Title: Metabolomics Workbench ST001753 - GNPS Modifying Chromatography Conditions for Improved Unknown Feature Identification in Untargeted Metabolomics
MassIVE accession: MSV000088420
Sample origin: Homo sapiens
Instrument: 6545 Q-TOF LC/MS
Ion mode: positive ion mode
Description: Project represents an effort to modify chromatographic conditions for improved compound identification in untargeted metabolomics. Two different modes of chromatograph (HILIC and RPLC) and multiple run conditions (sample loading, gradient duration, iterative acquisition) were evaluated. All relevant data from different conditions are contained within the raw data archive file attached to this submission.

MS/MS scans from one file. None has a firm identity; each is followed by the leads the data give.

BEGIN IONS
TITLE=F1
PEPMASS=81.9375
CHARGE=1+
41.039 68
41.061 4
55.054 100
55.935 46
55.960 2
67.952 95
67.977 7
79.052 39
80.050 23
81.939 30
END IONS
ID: Not annotated.

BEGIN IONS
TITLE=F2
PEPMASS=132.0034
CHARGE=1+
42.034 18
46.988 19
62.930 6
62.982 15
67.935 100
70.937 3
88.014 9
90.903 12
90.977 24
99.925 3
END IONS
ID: Likely inorganic or metal-containing ion.

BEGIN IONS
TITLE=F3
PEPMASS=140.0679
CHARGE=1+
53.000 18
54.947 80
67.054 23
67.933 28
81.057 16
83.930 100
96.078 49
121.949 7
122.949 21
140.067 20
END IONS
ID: Ion formula probably C5H11NNaO2+. This spectrum alone may not be enough to confirm it. Some main peaks are unassigned, so the spectrum may be mixed.

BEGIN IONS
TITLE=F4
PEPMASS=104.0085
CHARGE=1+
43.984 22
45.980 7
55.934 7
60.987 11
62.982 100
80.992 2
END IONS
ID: Likely inorganic or metal-containing ion.

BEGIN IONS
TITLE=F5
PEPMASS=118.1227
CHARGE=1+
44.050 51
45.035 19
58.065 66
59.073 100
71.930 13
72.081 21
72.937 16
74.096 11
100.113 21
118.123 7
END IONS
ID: [M+H]+ of C6H15NO, probably N,N-Diethylethanolamine, CCN(CC)CCO. Class: Organonitrogen compounds.
Annotated peaks: m/z 44.050 C2H6N+ loss of C4H10O; m/z 58.065 C3H8N+ loss of C3H8O; m/z 72.081 C4H10N+ loss of C2H6O; m/z 74.096 C4H12N+ loss of C2H4O; m/z 100.113 C6H14N+ loss of H2O; m/z 118.123 precursor
Ranked candidates for C6H15NO [M+H]+: 0.79 N,N-Diethylethanolamine, CCN(CC)CCO; 0.21 other

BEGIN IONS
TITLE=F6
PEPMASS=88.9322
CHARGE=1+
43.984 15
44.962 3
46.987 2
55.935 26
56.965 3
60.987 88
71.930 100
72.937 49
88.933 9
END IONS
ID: Likely inorganic or metal-containing ion.

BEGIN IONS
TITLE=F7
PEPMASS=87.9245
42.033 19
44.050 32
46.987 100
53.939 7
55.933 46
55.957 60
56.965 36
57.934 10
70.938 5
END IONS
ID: Likely inorganic or metal-containing ion.

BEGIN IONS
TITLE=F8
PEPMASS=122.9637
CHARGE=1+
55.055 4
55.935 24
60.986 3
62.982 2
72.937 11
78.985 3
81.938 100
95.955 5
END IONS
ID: Likely inorganic or metal-containing ion.

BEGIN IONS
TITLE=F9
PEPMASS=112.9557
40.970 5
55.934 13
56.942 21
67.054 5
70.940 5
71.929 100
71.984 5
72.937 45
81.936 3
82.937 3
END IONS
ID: Likely inorganic or metal-containing ion.

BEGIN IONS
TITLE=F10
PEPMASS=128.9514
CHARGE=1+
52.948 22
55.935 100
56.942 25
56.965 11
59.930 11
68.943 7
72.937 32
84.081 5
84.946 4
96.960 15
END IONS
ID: Likely inorganic or metal-containing ion.

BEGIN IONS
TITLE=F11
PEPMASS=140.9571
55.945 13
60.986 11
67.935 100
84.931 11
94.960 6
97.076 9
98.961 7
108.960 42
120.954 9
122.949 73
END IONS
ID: Likely inorganic or metal-containing ion.

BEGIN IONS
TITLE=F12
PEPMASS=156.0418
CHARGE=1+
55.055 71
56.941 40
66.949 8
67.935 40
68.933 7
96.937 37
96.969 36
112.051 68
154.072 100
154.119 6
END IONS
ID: Ion formula probably C3H11NO4P+. Some main peaks are unassigned, so the spectrum may be mixed.

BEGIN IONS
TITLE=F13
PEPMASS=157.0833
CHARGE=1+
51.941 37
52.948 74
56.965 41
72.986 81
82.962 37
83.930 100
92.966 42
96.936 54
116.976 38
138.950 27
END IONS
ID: Likely inorganic or metal-containing ion.

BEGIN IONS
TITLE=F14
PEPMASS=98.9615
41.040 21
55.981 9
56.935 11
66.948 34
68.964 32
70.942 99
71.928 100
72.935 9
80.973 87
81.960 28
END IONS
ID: Likely inorganic or metal-containing ion.
